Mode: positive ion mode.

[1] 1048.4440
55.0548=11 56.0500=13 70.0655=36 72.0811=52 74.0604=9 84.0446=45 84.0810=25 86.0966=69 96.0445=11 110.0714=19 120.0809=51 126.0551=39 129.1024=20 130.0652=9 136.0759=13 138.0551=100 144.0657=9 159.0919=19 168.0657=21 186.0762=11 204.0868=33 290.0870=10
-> By mass alone: 168.0657 C8H10NO3+, 159.0919 C10H11N2+, 144.0657 C6H10NO3+, 138.0551 C7H8NO2+, 136.0759 C8H10NO+, 130.0652 C9H8N+, 129.1024 C6H13N2O+, 126.0551 C6H8NO2+, 120.0809 C8H10N+, 110.0714 C5H8N3+, 96.0445 C5H6NO+, 86.0966 C5H12N+, 84.0810 C5H10N+, 84.0446 C4H6NO+, 74.0604 C3H8NO+, 72.0811 C4H10N+, 70.0655 C4H8N+, 56.0500 C3H6N+, 55.0548 C4H7+. Formula: undetermined. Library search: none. Observed at 246 s.

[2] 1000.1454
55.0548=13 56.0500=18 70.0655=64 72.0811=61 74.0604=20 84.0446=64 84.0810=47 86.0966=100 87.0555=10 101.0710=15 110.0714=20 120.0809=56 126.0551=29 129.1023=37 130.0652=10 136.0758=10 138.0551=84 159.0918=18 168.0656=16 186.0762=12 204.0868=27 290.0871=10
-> By mass alone: 168.0656 C8H10NO3+, 159.0918 C10H11N2+, 138.0551 C7H8NO2+, 136.0758 C8H10NO+, 130.0652 C9H8N+, 129.1023 C6H13N2O+, 126.0551 C6H8NO2+, 120.0809 C8H10N+, 110.0714 C5H8N3+, 101.0710 C4H9N2O+, 87.0555 C3H7N2O+, 86.0966 C5H12N+, 84.0810 C5H10N+, 84.0446 C4H6NO+, 74.0604 C3H8NO+, 72.0811 C4H10N+, 70.0655 C4H8N+, 56.0500 C3H6N+, 55.0548 C4H7+. Formula: undetermined. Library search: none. Observed at 247 s.

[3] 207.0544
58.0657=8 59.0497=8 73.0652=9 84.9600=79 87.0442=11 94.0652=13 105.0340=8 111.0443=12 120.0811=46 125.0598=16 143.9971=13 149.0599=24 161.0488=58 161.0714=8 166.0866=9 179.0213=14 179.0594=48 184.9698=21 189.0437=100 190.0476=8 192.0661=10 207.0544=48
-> Reads as calcium adduct ion (CaC7H14NO2Na+). Estimated probability 0.66. Observed at 31 s.

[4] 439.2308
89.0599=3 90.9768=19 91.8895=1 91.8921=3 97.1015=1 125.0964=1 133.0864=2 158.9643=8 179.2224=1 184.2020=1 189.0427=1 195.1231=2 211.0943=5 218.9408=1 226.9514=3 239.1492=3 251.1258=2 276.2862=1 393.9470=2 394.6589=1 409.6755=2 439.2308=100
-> Tentative composition C21H36NaO8+. Observed at 265 s.

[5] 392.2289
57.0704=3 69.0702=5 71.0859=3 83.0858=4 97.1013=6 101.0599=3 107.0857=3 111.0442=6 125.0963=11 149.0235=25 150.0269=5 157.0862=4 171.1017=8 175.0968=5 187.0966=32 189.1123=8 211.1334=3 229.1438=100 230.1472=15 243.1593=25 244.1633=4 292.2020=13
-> C18H34NO8+; most likely C18H30O8 as [M+NH4]+. No structure assigned. A better scan would help confirm this. Estimated probability 0.89. Observed at 232 s.
Peak assignments: 69.0702 = C5H9+; 83.0858 = C6H11+; 97.1013 = C7H13+; 111.0442 = C6H7O2+; 125.0963 = C8H13O+; 149.0235 = C8H5O3+; 171.1017 = C9H15O3+; 175.0968 = C8H15O4+; 187.0966 = C9H15O4+; 189.1123 = C9H17O4+; 229.1438 = C12H21O4+; 243.1593 = C13H23O4+
Candidates for C18H30O8 [M+NH4]+, with the chance of each: CC(C)(COC(=O)CCCCCCCC(=O)O)COC(=O)CCC(=O)O (in silico) (13%); not listed (87%)

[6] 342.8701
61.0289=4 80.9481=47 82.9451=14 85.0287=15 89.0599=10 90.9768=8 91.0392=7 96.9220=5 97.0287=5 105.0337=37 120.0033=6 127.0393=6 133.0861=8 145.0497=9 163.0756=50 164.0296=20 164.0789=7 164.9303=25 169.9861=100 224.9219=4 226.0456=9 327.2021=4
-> By mass alone: 133.0861 C6H13O3+, 127.0393 C6H7O3+, 91.0392 C3H7O3+, 89.0599 C4H9O2+, 85.0287 C4H5O2+. Formula: undetermined. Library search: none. Observed at 17 s.

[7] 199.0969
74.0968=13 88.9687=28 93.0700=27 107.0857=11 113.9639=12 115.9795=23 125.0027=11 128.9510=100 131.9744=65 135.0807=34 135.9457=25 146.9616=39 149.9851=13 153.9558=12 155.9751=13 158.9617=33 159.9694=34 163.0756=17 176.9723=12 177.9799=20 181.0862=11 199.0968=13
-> C10H15O4+; most likely C10H14O4 as [M+H]+. No structure assigned. Much of the strong signal is not assigned to this ion. Observed at 60 s.

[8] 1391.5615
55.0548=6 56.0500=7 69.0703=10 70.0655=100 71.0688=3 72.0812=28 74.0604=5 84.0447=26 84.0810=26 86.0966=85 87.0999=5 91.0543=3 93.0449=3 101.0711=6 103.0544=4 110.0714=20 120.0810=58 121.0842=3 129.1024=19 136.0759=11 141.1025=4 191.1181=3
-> By mass alone: 136.0759 C8H10NO+, 129.1024 C6H13N2O+, 120.0810 C8H10N+, 110.0714 C5H8N3+, 101.0711 C4H9N2O+, 86.0966 C5H12N+, 84.0810 C5H10N+, 84.0447 C4H6NO+, 72.0812 C4H10N+, 70.0655 C4H8N+, 69.0703 C5H9+, 56.0500 C3H6N+, 55.0548 C4H7+. Formula: undetermined. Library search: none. Observed at 217 s.

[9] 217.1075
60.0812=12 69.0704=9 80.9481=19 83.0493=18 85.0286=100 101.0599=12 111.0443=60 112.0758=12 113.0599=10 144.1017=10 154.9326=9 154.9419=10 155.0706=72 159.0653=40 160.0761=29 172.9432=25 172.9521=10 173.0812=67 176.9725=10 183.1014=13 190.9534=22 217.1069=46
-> Tentative composition C10H17O5+. This spectrum alone may not be enough to confirm it. Estimated probability 0.83. Observed at 27 s.
Peak assignments: 69.0704 = C5H9+; 83.0493 = C5H7O+; 85.0286 = C4H5O2+; 101.0599 = C5H9O2+; 111.0443 = C6H7O2+; 113.0599 = C6H9O2+; 155.0706 = C8H11O3+ loss of C2H6O2; 159.0653 = C7H11O4+ loss of C3H6O; 173.0812 = C8H13O4+ loss of C2H4O; 217.1069 = precursor

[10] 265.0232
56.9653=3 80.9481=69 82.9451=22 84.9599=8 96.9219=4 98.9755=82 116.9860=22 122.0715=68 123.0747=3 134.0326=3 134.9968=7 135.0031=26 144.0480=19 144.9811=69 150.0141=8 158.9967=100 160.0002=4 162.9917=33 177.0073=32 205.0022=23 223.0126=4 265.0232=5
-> Mass differences fit C2H4O2 to 205.0022. Formula: undetermined. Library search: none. Observed at 18 s.

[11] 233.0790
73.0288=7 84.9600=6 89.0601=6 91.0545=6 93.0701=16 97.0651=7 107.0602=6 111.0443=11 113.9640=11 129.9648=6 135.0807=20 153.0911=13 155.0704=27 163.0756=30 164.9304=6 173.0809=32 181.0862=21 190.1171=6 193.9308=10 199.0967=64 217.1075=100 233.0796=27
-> Tentative composition C11H14NaO4+. This ion alone may not settle the call. Observed at 68 s.

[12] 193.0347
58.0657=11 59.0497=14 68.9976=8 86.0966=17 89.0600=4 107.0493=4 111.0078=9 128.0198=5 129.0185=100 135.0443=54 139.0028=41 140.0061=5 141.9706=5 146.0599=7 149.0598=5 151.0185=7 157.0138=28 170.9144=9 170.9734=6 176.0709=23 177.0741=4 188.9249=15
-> Mass differences fit 2 H2O to 157.0138, 3 H2O to 139.0028, CH2O2 + H2O to 129.0185. By mass alone: 129.0185 C5H5O4+, 59.0497 C3H7O+. Formula: undetermined. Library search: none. Observed at 22 s.

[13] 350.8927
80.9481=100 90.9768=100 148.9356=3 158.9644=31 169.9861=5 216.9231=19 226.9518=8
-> Likely inorganic or metal-containing ion. Estimated probability 0.80. Observed at 14 s.

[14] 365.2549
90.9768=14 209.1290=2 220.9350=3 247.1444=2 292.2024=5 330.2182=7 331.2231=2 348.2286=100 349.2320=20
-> Mass differences fit NH3 to 348.2286. Candidate ion formulas, none certain: C19H33N4O3+, score 0.91. If right, neutral C19H32N4O3, [M+H]+. Under C19H33N4O3+: assigned ions: 348.2286 C19H30N3O3+, 330.2182 C19H28N3O2+, 292.2024 C16H26N3O2+. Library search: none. Observed at 237 s.

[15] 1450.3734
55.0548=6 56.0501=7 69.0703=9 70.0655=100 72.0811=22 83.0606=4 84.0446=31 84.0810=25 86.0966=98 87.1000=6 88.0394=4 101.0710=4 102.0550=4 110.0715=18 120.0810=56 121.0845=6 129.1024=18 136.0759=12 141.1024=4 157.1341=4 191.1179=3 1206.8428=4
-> By mass alone: 136.0759 C8H10NO+, 129.1024 C6H13N2O+, 120.0810 C8H10N+, 110.0715 C5H8N3+, 86.0966 C5H12N+, 84.0810 C5H10N+, 84.0446 C4H6NO+, 72.0811 C4H10N+, 70.0655 C4H8N+, 69.0703 C5H9+, 56.0501 C3H6N+, 55.0548 C4H7+. Formula: undetermined. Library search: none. Observed at 219 s.

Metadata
Species: Mus musculus
Instrument: Q Exactive
Study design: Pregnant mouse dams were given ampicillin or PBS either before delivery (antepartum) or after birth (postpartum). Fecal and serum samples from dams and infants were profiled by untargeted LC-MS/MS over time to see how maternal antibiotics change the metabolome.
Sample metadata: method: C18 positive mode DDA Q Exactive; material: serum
Dataset: Maternal Infant Mouse Antibiotics
Tags: antibiotics, milk
